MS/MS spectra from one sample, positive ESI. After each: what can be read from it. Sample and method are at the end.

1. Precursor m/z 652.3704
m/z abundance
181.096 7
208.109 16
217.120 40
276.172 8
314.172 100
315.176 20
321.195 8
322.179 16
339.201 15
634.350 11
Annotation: C30H50N7O9+; most likely C30H49N7O9 as [M+H]+. No structure assigned. Likely class: Polypeptides. Retention time: 2.2 min.
Fragment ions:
- 634.350 C30H48N7O8+
- 208.109 C10H14N3O2+
Candidates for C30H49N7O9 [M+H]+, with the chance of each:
- 0.13 CC(C)CC(NC(=O)C1CCCN1C(=O)C(N)CCC(N)=O)C(=O)N1CCCC1C(=O)N1CCCC1C(=O)NC(C(=O)O)C(C)O (in silico)
- 0.87 other

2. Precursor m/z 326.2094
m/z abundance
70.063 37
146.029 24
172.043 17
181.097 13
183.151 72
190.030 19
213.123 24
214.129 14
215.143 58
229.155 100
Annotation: Tentative composition C16H28N3O4+. Retention time: 2.2 min.
Fragment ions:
- 229.155 C11H21N2O3+
- 215.143 C15H19O+
- 213.123 C10H17N2O3+
- 183.151 C10H19N2O+
- 181.097 C9H13N2O2+
Candidates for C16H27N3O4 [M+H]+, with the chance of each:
- 0.10 Pro-Pro-Ile, CCC(C)C(NC(=O)C1CCCN1C(=O)C1CCCN1)C(=O)O
- 0.09 Ile-Pro-Pro, CCC(C)C(N)C(=O)N1CCCC1C(=O)N1CCCC1C(=O)O
- 0.08 Pro-Ile-Pro, CCC(C)C(NC(=O)C1CCCN1)C(=O)N1CCCC1C(=O)O
- 0.03 Pro-Leu-Pro, CC(C)CC(NC(=O)C1CCCN1)C(=O)N1CCCC1C(=O)O
- 0.70 other

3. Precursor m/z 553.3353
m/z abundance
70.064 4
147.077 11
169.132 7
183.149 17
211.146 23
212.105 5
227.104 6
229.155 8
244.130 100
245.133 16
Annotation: Tentatively CC(C)CC(N)C(=O)N1CCCC1C(=O)NC(C(=O)N1CCCC1C(=O)NC(CCC(N)=O)C(=O)O)C(C)C or a related isomer (C26H44N6O7, [M+H]+). Retention time: 2.2 min.
Fragment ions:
- 229.155 C11H21N2O3+
- 183.149 C10H19N2O+
- 147.077 C5H11N2O3+
- 70.064 C4H8N+
Candidates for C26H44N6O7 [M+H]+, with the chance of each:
- 0.51 CC(C)CC(N)C(=O)N1CCCC1C(=O)NC(C(=O)N1CCCC1C(=O)NC(CCC(N)=O)C(=O)O)C(C)C
- 0.07 CCC(C)C(N)C(=O)N1CCCC1C(=O)NC(C(=O)N1CCCC1C(=O)NC(CCC(N)=O)C(=O)O)C(C)C (in silico)
- 0.42 other

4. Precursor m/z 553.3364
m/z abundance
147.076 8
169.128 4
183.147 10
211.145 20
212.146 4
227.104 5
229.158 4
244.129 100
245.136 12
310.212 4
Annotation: C26H45N6O7+; most likely C26H44N6O7 as [M+H]+. No structure assigned. This scan alone may not settle the call. Retention time: 2.2 min.
Fragment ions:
- 244.129 C10H18N3O4+
- 229.158 C16H21O+
- 211.145 C11H19N2O2+
- 147.076 C5H11N2O3+

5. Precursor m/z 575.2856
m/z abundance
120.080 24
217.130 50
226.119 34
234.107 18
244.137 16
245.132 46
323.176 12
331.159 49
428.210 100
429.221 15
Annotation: [M+H]+ of C27H38N6O8; probably NC(=O)CCC(NC(=O)C1CCCN1C(=O)C1CCCN1C(=O)C(N)Cc1ccccc1)C(=O)NC(CO)C(=O)O or a near isomer. Likely class: Polypeptides. Retention time: 2.2 min.
Fragment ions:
- 245.132 C19H17+
- 234.107 C8H16N3O5+
- 226.119 C10H16N3O3+
- 217.130 C8H17N4O3+
- 120.080 C8H10N+
Candidates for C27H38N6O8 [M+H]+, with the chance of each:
- 0.72 NC(=O)CCC(NC(=O)C1CCCN1C(=O)C1CCCN1C(=O)C(N)Cc1ccccc1)C(=O)NC(CO)C(=O)O
- 0.28 other

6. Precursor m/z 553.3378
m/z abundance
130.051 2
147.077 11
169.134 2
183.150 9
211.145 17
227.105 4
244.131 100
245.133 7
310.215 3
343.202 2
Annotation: Tentatively CC(C)CC(N)C(=O)N1CCCC1C(=O)NC(C(=O)N1CCCC1C(=O)NC(CCC(N)=O)C(=O)O)C(C)C or a related isomer (C26H44N6O7, [M+H]+). Retention time: 2.2 min.
Fragment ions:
- 211.145 C11H19N2O2+
- 183.150 C10H19N2O+
- 147.077 C5H11N2O3+
Candidates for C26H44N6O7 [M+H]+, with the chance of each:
- 0.54 CC(C)CC(N)C(=O)N1CCCC1C(=O)NC(C(=O)N1CCCC1C(=O)NC(CCC(N)=O)C(=O)O)C(C)C
- 0.07 CCC(C)C(N)C(=O)N1CCCC1C(=O)NC(C(=O)N1CCCC1C(=O)NC(CCC(N)=O)C(=O)O)C(C)C (in silico)
- 0.39 other

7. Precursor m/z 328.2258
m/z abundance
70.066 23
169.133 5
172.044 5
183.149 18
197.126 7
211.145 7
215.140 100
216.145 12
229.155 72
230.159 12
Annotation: Tentative composition C16H30N3O4+. This scan alone may not settle the call. Retention time: 2.2 min.
Fragment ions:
- 229.155 C11H21N2O3+
- 215.140 C10H19N2O3+
- 211.145 C11H19N2O2+
- 183.149 C10H19N2O+
- 169.133 C9H17N2O+
- 70.066 C4H8N+
Candidates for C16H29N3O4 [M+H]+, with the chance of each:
- 0.15 Ile-Pro-Val, CCC(C)C(N)C(=O)N1CCCC1C(=O)NC(C(=O)O)C(C)C
- 0.05 Leu-Pro-Val, CC(C)CC(N)C(=O)N1CCCC1C(=O)NC(C(=O)O)C(C)C
- 0.04 CCC(C)C(NC(=O)C1CCCN1C(=O)C(N)C(C)C)C(=O)O
- 0.76 other

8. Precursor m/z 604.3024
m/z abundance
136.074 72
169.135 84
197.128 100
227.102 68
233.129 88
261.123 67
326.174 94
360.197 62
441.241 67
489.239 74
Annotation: Tentatively beta-casochemotide-1, CC(C)C(NC(=O)C1CCCN1C(=O)C(N)Cc1ccc(O)cc1)C(=O)NC(CCC(=O)O)C(=O)N1CCCC1C(=O)O or a related isomer (C29H41N5O9, [M+H]+). Likely class: Polypeptides. This scan alone may not settle the call. Retention time: 2.3 min.
Fragment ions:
- 489.239 C24H33N4O7+
- 441.241 C25H33N2O5+
- 261.123 C14H17N2O3+
- 233.129 C13H17N2O2+
- 227.102 C10H15N2O4+
- 197.128 C10H17N2O2+
- 169.135 C9H17N2O+
Candidates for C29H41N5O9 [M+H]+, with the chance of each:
- 0.37 beta-casochemotide-1, CC(C)C(NC(=O)C1CCCN1C(=O)C(N)Cc1ccc(O)cc1)C(=O)NC(CCC(=O)O)C(=O)N1CCCC1C(=O)O
- 0.63 other

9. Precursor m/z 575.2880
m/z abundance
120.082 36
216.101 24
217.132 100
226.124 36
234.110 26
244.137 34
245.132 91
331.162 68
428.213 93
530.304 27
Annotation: Tentatively NC(=O)CCC(NC(=O)C1CCCN1C(=O)C1CCCN1C(=O)C(N)Cc1ccccc1)C(=O)NC(CO)C(=O)O or a related isomer (C27H38N6O8, [M+H]+). Likely class: Polypeptides. This scan alone may not settle the call. Retention time: 2.3 min.
Fragment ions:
- 245.132 C19H17+
- 226.124 C15H16NO+
- 216.101 C13H14NO2+
- 120.082 C8H10N+
Candidates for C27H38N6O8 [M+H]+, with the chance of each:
- 0.67 NC(=O)CCC(NC(=O)C1CCCN1C(=O)C1CCCN1C(=O)C(N)Cc1ccccc1)C(=O)NC(CO)C(=O)O
- 0.33 other

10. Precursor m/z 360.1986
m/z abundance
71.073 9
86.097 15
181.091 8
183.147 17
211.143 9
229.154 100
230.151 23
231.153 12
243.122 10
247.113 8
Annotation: Tentative composition C16H30N3O4S+. This scan alone may not settle the call. Retention time: 2.3 min.
Fragment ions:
- 231.153 C11H23N2OS+
- 229.154 C11H21N2O3+
- 211.143 C11H19N2O2+
- 183.147 C10H19N2O+
- 181.091 C7H17O3S+
- 86.097 C5H12N+
Candidates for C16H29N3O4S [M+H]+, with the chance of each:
- 0.13 Met-Pro-Ile, CCC(C)C(NC(=O)C1CCCN1C(=O)C(N)CCSC)C(=O)O
- 0.09 CSCCC(N)C(=O)N1CCC(C(=O)NC(C(=O)O)C(C)C)CC1
- 0.07 Met-Pro-Leu, CSCCC(N)C(=O)N1CCCC1C(=O)NC(CC(C)C)C(=O)O
- 0.71 other

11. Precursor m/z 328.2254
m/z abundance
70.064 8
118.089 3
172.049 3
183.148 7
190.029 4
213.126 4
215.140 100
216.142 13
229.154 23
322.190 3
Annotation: Tentatively CCC(C)C(NC(=O)C1CCCN1C(=O)C(N)C(C)C)C(=O)O or a related isomer (C16H29N3O4, [M+H]+). Retention time: 2.3 min.
Fragment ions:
- 229.154 C11H21N2O3+
- 215.140 C10H19N2O3+
- 183.148 C10H19N2O+
- 70.064 C4H8N+
Candidates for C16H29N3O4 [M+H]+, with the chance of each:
- 0.30 Ile-Pro-Val, CCC(C)C(N)C(=O)N1CCCC1C(=O)NC(C(=O)O)C(C)C
- 0.11 Diprotin B, CC(C)CC(NC(=O)C1CCCN1C(=O)C(N)C(C)C)C(=O)O
- 0.07 Leu-Pro-Val, CC(C)CC(N)C(=O)N1CCCC1C(=O)NC(C(=O)O)C(C)C
- 0.05 CCC(C)C(NC(=O)C1CCCN1C(=O)C(N)C(C)C)C(=O)O
- 0.47 other

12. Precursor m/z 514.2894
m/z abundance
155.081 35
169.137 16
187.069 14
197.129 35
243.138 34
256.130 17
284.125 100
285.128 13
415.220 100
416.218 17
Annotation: C23H40N5O8+; most likely C23H39N5O8 as [M+H]+. No structure assigned. This scan alone may not settle the call. Retention time: 2.3 min.
Fragment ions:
- 415.220 C18H31N4O7+
- 284.125 C12H18N3O5+
- 256.130 C11H18N3O4+
- 243.138 C16H19O2+
- 197.129 C10H17N2O2+
- 155.081 C7H11N2O2+

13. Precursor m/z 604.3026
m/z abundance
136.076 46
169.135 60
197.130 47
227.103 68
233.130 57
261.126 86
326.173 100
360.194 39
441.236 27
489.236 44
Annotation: Tentatively beta-casochemotide-1, CC(C)C(NC(=O)C1CCCN1C(=O)C(N)Cc1ccc(O)cc1)C(=O)NC(CCC(=O)O)C(=O)N1CCCC1C(=O)O or a related isomer (C29H41N5O9, [M+H]+). This scan alone may not settle the call. Retention time: 2.3 min.
Fragment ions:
- 489.236 C24H33N4O7+
- 227.103 C10H15N2O4+
- 197.130 C10H17N2O2+
- 169.135 C9H17N2O+
- 136.076 C8H10NO+
Candidates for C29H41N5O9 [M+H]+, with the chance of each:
- 0.37 beta-casochemotide-1, CC(C)C(NC(=O)C1CCCN1C(=O)C(N)Cc1ccc(O)cc1)C(=O)NC(CCC(=O)O)C(=O)N1CCCC1C(=O)O
- 0.63 other

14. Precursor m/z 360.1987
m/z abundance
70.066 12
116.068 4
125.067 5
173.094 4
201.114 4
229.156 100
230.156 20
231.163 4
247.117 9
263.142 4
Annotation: Tentative composition C16H30N3O4S+. This scan alone may not settle the call. Retention time: 2.3 min.
Fragment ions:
- 247.117 C15H19OS+
- 229.156 C11H21N2O3+
- 70.066 C4H8N+
Candidates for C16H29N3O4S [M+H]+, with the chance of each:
- 0.24 Met-Pro-Ile, CCC(C)C(NC(=O)C1CCCN1C(=O)C(N)CCSC)C(=O)O
- 0.05 Met-Pro-Leu, CSCCC(N)C(=O)N1CCCC1C(=O)NC(CC(C)C)C(=O)O
- 0.03 CSCCC(N)C(=O)N1CCC(C(=O)NC(C(=O)O)C(C)C)CC1
- 0.68 other

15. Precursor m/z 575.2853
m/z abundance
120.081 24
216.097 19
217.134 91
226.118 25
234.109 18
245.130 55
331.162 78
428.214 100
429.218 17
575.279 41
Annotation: Tentatively NC(=O)CCC(NC(=O)C1CCCN1C(=O)C1CCCN1C(=O)C(N)Cc1ccccc1)C(=O)NC(CO)C(=O)O or a related isomer (C27H38N6O8, [M+H]+). This scan alone may not settle the call. Retention time: 2.4 min.
Fragment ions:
- 575.279 precursor
- 234.109 C8H16N3O5+
- 226.118 C10H16N3O3+
- 217.134 C13H17N2O+
- 216.097 C8H14N3O4+
- 120.081 C8H10N+
Candidates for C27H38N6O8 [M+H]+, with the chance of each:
- 0.58 NC(=O)CCC(NC(=O)C1CCCN1C(=O)C1CCCN1C(=O)C(N)Cc1ccccc1)C(=O)NC(CO)C(=O)O
- 0.42 other

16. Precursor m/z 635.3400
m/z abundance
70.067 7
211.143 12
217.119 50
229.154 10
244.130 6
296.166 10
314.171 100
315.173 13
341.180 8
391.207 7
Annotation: Tentative composition C30H47N6O9+. This scan alone may not settle the call. Retention time: 2.4 min.
Fragment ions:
- 314.171 C14H24N3O5+
- 296.166 C19H22NO2+
- 244.130 C10H18N3O4+
- 229.154 C11H21N2O3+
- 211.143 C11H19N2O2+
- 70.067 C4H8N+

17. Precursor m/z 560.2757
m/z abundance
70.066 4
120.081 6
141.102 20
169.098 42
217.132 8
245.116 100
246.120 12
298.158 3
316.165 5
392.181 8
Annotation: [M+H]+ of C27H37N5O8; probably CC(N)C(=O)N1CCCC1C(=O)NC(Cc1ccccc1)C(=O)N1CCCC1C(=O)NC(CCC(=O)O)C(=O)O or a near isomer. Likely class: Polypeptides. Retention time: 2.4 min.
Fragment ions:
- 169.098 C8H13N2O2+
- 141.102 C7H13N2O+
- 120.081 C8H10N+
Candidates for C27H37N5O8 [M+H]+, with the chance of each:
- 0.78 CC(N)C(=O)N1CCCC1C(=O)NC(Cc1ccccc1)C(=O)N1CCCC1C(=O)NC(CCC(=O)O)C(=O)O
- 0.22 other

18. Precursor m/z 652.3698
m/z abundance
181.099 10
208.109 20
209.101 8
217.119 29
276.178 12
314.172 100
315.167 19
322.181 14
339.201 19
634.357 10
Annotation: C30H50N7O9+; most likely C30H49N7O9 as [M+H]+. No structure assigned. Likely class: Polypeptides. Retention time: 2.4 min.
Fragment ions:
- 634.357 C30H48N7O8+
Candidates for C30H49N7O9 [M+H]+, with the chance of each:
- 0.13 CC(C)CC(NC(=O)C1CCCN1C(=O)C(N)CCC(N)=O)C(=O)N1CCCC1C(=O)N1CCCC1C(=O)NC(C(=O)O)C(C)O (in silico)
- 0.87 other

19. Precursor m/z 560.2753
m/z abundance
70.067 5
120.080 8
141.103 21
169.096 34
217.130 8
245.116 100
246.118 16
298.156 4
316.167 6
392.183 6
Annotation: [M+H]+ of C27H37N5O8; probably CC(N)C(=O)N1CCCC1C(=O)NC(Cc1ccccc1)C(=O)N1CCCC1C(=O)NC(CCC(=O)O)C(=O)O or a near isomer. Likely class: Polypeptides. Retention time: 2.4 min.
Fragment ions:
- 217.130 C8H17N4O3+
- 169.096 C8H13N2O2+
- 141.103 C7H13N2O+
- 120.080 C8H10N+
- 70.067 C4H8N+
Candidates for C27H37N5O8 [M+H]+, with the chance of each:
- 0.78 CC(N)C(=O)N1CCCC1C(=O)NC(Cc1ccccc1)C(=O)N1CCCC1C(=O)NC(CCC(=O)O)C(=O)O
- 0.22 other

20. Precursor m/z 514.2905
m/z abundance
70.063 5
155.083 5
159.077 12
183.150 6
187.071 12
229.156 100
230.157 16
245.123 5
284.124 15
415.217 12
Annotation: C23H40N5O8+; most likely C23H39N5O8 as [M+H]+. No structure assigned. This scan alone may not settle the call. Retention time: 2.4 min.
Fragment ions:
- 415.217 C18H31N4O7+
- 284.124 C12H18N3O5+
- 245.123 C9H17N4O4+
- 187.071 C7H11N2O4+
- 183.150 C10H19N2O+
- 159.077 C6H11N2O3+
- 155.083 C7H11N2O2+
- 70.063 C4H8N+

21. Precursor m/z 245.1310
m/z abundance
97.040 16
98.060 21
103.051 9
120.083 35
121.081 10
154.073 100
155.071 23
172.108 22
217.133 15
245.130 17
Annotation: Tentatively cyclo(L-Phe-D-Pro), O=C1NC(Cc2ccccc2)C(=O)N2CCCC12 or a related isomer (C14H16N2O2, [M+H]+). This scan alone may not settle the call. Retention time: 2.4 min.
Fragment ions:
- 245.130 precursor
- 217.133 C13H17N2O+
- 103.051 C3H7N2O2+
- 98.060 C5H8NO+
- 97.040 C4H5N2O+
Candidates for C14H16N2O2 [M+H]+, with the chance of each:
- 0.36 cyclo(L-Phe-D-Pro), O=C1NC(Cc2ccccc2)C(=O)N2CCCC12
- 0.64 other

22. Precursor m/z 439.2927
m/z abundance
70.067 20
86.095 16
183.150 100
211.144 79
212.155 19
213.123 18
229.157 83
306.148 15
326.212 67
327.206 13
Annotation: C22H39N4O5+; most likely C22H38N4O5 as [M+H]+. No structure assigned. Likely class: Polypeptides. This scan alone may not settle the call. Retention time: 2.4 min.
Fragment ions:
- 326.212 C21H28NO2+
- 213.123 C10H17N2O3+
- 211.144 C11H19N2O2+
- 183.150 C10H19N2O+
- 86.095 C5H12N+
- 70.067 C4H8N+
Candidates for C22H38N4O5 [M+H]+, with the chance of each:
- 0.06 CCC(C)C(N)C(=O)N1CCCC1C(=O)NC(CC(C)C)C(=O)N1CCCC1C(=O)O (in silico)
- 0.05 CC(C)CC(N)C(=O)N1CCCC1C(=O)NC(CC(C)C)C(=O)N1CCCC1C(=O)O (in silico)
- 0.03 CCC(C)C(NC(=O)C1CCCN1C(=O)C(N)CC(C)C)C(=O)N1CCCC1C(=O)O (in silico)
- 0.86 other

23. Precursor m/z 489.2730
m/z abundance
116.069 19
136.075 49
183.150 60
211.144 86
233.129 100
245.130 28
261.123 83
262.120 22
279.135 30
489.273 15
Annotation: Tentatively CC(C)CC(N)C(=O)N1CCCC1C(=O)NC(Cc1ccc(O)cc1)C(=O)N1CCCC1C(=O)O or a related isomer (C25H36N4O6, [M+H]+). Likely class: Polypeptides. This scan alone may not settle the call. Retention time: 2.5 min.
Fragment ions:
- 489.273 precursor
- 261.123 C14H17N2O3+
- 233.129 C13H17N2O2+
- 211.144 C11H19N2O2+
- 183.150 C10H19N2O+
- 136.075 C8H10NO+
Candidates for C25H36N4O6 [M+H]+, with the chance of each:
- 0.30 CC(C)CC(N)C(=O)N1CCCC1C(=O)NC(Cc1ccc(O)cc1)C(=O)N1CCCC1C(=O)O
- 0.05 CCC(C)C(N)C(=O)N1CCCC1C(=O)NC(Cc1ccc(O)cc1)C(=O)N1CCCC1C(=O)O (in silico)
- 0.65 other

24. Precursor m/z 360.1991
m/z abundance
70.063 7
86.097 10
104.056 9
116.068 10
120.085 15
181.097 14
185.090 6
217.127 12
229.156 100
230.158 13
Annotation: Tentative composition C16H30N3O4S+. This scan alone may not settle the call. Retention time: 2.5 min.
Fragment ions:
- 229.156 C11H21N2O3+
- 217.127 C11H21O2S+
- 185.090 C8H13N2O3+
- 181.097 C9H13N2O2+
- 120.085 C5H14NS+
- 86.097 C5H12N+
- 70.063 C4H8N+
Candidates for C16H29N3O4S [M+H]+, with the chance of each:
- 0.21 Met-Pro-Ile, CCC(C)C(NC(=O)C1CCCN1C(=O)C(N)CCSC)C(=O)O
- 0.05 Met-Pro-Leu, CSCCC(N)C(=O)N1CCCC1C(=O)NC(CC(C)C)C(=O)O
- 0.74 other

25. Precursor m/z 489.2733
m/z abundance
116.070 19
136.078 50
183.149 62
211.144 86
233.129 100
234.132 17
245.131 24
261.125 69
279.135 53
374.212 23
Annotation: Tentatively CC(C)CC(N)C(=O)N1CCCC1C(=O)NC(Cc1ccc(O)cc1)C(=O)N1CCCC1C(=O)O or a related isomer (C25H36N4O6, [M+H]+). Retention time: 2.5 min.
Fragment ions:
- 233.129 C13H17N2O2+
- 211.144 C11H19N2O2+
- 183.149 C10H19N2O+
- 116.070 C5H10NO2+
Candidates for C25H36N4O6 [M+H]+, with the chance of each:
- 0.34 CC(C)CC(N)C(=O)N1CCCC1C(=O)NC(Cc1ccc(O)cc1)C(=O)N1CCCC1C(=O)O
- 0.06 CCC(C)C(N)C(=O)N1CCCC1C(=O)NC(Cc1ccc(O)cc1)C(=O)N1CCCC1C(=O)O (in silico)
- 0.60 other

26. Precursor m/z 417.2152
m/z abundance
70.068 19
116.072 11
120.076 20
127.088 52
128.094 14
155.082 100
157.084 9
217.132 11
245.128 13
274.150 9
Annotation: Tentative composition C21H29N4O5+. Retention time: 2.5 min.
Fragment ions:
- 245.128 C14H17N2O2+
- 217.132 C13H17N2O+
- 155.082 C7H11N2O2+
- 127.088 C6H11N2O+
- 120.076 C3H10N3O2+
- 116.072 C5H10NO2+
Candidates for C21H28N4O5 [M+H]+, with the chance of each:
- 0.31 NC(Cc1ccccc1)C(=O)N1CCCC1C(=O)NCC(=O)N1CCCC1C(=O)O
- 0.69 other

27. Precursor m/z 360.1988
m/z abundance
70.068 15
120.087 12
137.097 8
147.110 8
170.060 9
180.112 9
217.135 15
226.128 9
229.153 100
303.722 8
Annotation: Tentative composition C16H30N3O4S+. This scan alone may not settle the call. Retention time: 2.5 min.
Fragment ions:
- 229.153 C11H21N2O3+
- 226.128 C12H20NOS+
- 180.112 C9H14N3O+
- 137.097 C9H13O+
Candidates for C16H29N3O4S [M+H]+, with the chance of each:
- 0.24 Met-Pro-Ile, CCC(C)C(NC(=O)C1CCCN1C(=O)C(N)CCSC)C(=O)O
- 0.04 Met-Pro-Leu, CSCCC(N)C(=O)N1CCCC1C(=O)NC(CC(C)C)C(=O)O
- 0.04 CSCCC(N)C(=O)N1CCC(C(=O)NC(C(=O)O)C(C)C)CC1
- 0.68 other

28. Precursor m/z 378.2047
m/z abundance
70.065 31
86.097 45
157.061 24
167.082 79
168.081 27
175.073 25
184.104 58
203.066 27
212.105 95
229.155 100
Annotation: Tentative composition C19H28N3O5+. This scan alone may not settle the call. Retention time: 2.6 min.
Fragment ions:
- 229.155 C11H21N2O3+
- 203.066 C7H11N2O5+
- 175.073 C6H11N2O4+
- 168.081 C12H10N+
- 167.082 C8H11N2O2+
- 157.061 C6H9N2O3+
- 86.097 C5H12N+
- 70.065 C4H8N+

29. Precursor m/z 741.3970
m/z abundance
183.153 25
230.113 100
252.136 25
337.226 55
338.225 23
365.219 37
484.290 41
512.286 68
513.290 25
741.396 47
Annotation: Tentatively CCC(C)C(NC(=O)C1CCCN1C(=O)CNC(=O)C1CCCN1C(=O)C(N)Cc1ccccc1)C(=O)N1CCCC1C(=O)NC(CC(N)=O)C(=O)O or a related isomer (C36H52N8O9, [M+H]+). Retention time: 2.6 min.
Candidates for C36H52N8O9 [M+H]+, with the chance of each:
- 0.63 CCC(C)C(NC(=O)C1CCCN1C(=O)CNC(=O)C1CCCN1C(=O)C(N)Cc1ccccc1)C(=O)N1CCCC1C(=O)NC(CC(N)=O)C(=O)O
- 0.03 CC(C)CC(NC(=O)C1CCCN1C(=O)CNC(=O)C1CCCN1C(=O)C(N)Cc1ccccc1)C(=O)N1CCCC1C(=O)NC(CC(N)=O)C(=O)O (in silico)
- 0.34 other

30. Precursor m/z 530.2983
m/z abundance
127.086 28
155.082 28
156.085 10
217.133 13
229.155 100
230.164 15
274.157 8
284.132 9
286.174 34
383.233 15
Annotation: Tentatively CCC(C)C(NC(=O)C1CCCN1C(=O)CNC(=O)C1CCCN1C(=O)C(N)Cc1ccccc1)C(=O)O or a related isomer (C27H39N5O6, [M+H]+). Likely class: Polypeptides. Retention time: 2.6 min.
Fragment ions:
- 230.164 C14H20N3+
- 229.155 C11H21N2O3+
- 217.133 C13H17N2O+
- 155.082 C7H11N2O2+
- 127.086 C6H11N2O+
Candidates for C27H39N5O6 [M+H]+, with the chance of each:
- 0.36 CCC(C)C(NC(=O)C1CCCN1C(=O)CNC(=O)C1CCCN1C(=O)C(N)Cc1ccccc1)C(=O)O
- 0.08 CC(C)CC(NC(=O)C1CCCN1C(=O)CNC(=O)C1CCCN1C(=O)C(N)Cc1ccccc1)C(=O)O (in silico)
- 0.04 CCC(C)C(NC(=O)C1CCCN1C(=O)C(Cc1ccccc1)NC(=O)C1CCCN1C(=O)CN)C(=O)O
- 0.52 other

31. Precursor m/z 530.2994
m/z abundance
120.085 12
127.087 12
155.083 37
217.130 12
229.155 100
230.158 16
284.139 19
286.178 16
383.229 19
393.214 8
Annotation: Tentatively CCC(C)C(NC(=O)C1CCCN1C(=O)CNC(=O)C1CCCN1C(=O)C(N)Cc1ccccc1)C(=O)O or a related isomer (C27H39N5O6, [M+H]+). Likely class: Polypeptides. Retention time: 2.7 min.
Fragment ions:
- 284.139 C16H18N3O2+
- 229.155 C11H21N2O3+
- 217.130 C8H17N4O3+
- 127.087 C6H11N2O+
Candidates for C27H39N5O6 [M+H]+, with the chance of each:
- 0.36 CCC(C)C(NC(=O)C1CCCN1C(=O)CNC(=O)C1CCCN1C(=O)C(N)Cc1ccccc1)C(=O)O
- 0.08 CC(C)CC(NC(=O)C1CCCN1C(=O)CNC(=O)C1CCCN1C(=O)C(N)Cc1ccccc1)C(=O)O (in silico)
- 0.04 CCC(C)C(NC(=O)C1CCCN1C(=O)C(Cc1ccccc1)NC(=O)C1CCCN1C(=O)CN)C(=O)O
- 0.52 other

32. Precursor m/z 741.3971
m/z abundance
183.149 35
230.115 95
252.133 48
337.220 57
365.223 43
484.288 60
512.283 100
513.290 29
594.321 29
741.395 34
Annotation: Tentatively CCC(C)C(NC(=O)C1CCCN1C(=O)CNC(=O)C1CCCN1C(=O)C(N)Cc1ccccc1)C(=O)N1CCCC1C(=O)NC(CC(N)=O)C(=O)O or a related isomer (C36H52N8O9, [M+H]+). Retention time: 2.7 min.
Fragment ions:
- 741.395 precursor
- 252.133 C12H18N3O3+
- 183.149 C10H19N2O+
Candidates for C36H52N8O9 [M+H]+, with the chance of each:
- 0.62 CCC(C)C(NC(=O)C1CCCN1C(=O)CNC(=O)C1CCCN1C(=O)C(N)Cc1ccccc1)C(=O)N1CCCC1C(=O)NC(CC(N)=O)C(=O)O
- 0.03 CC(C)CC(NC(=O)C1CCCN1C(=O)CNC(=O)C1CCCN1C(=O)C(N)Cc1ccccc1)C(=O)N1CCCC1C(=O)NC(CC(N)=O)C(=O)O (in silico)
- 0.35 other

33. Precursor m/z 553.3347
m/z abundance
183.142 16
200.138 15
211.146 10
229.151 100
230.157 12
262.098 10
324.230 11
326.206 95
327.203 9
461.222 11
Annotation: Tentatively CCC(C)C(NC(=O)C(N)CC(N)=O)C(=O)N1CCCC1C(=O)N1CCCC1C(=O)NC(CC(C)C)C(=O)O or a related isomer (C26H44N6O7, [M+H]+). Likely class: Polypeptides. This scan alone may not settle the call. Retention time: 2.7 min.
Fragment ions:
- 262.098 C16H12N3O+
- 200.138 C9H18N3O2+
Candidates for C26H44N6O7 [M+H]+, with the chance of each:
- 0.28 CCC(C)C(NC(=O)C(N)CC(N)=O)C(=O)N1CCCC1C(=O)N1CCCC1C(=O)NC(CC(C)C)C(=O)O
- 0.08 CCC(C)C(NC(=O)C1CCCN1C(=O)C1CCCN1C(=O)C(NC(=O)C(N)CC(N)=O)C(C)CC)C(=O)O (in silico)
- 0.64 other

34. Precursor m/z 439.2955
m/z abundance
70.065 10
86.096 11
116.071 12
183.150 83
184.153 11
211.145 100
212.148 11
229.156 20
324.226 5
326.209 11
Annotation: C22H39N4O5+; most likely C22H38N4O5 as [M+H]+. No structure assigned. Likely class: Polypeptides. This scan alone may not settle the call. Retention time: 2.7 min.
Fragment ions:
- 324.226 C17H30N3O3+
- 229.156 C11H21N2O3+
- 211.145 C11H19N2O2+
- 183.150 C10H19N2O+
- 116.071 C5H10NO2+
- 86.096 C5H12N+
- 70.065 C4H8N+
Candidates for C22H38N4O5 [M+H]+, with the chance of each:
- 0.06 CCC(C)C(N)C(=O)N1CCCC1C(=O)NC(CC(C)C)C(=O)N1CCCC1C(=O)O (in silico)
- 0.05 CC(C)CC(N)C(=O)N1CCCC1C(=O)NC(CC(C)C)C(=O)N1CCCC1C(=O)O (in silico)
- 0.03 CCC(C)C(NC(=O)C1CCCN1C(=O)C(N)CC(C)C)C(=O)N1CCCC1C(=O)O (in silico)
- 0.86 other

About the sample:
Organism: Pseudomonas aeruginosa
Mass spectrometer: microTOF LC
Preparation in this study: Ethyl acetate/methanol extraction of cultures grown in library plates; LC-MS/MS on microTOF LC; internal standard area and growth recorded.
Extract: ethyl acetate/methanol
Strain: PA14
Genotype: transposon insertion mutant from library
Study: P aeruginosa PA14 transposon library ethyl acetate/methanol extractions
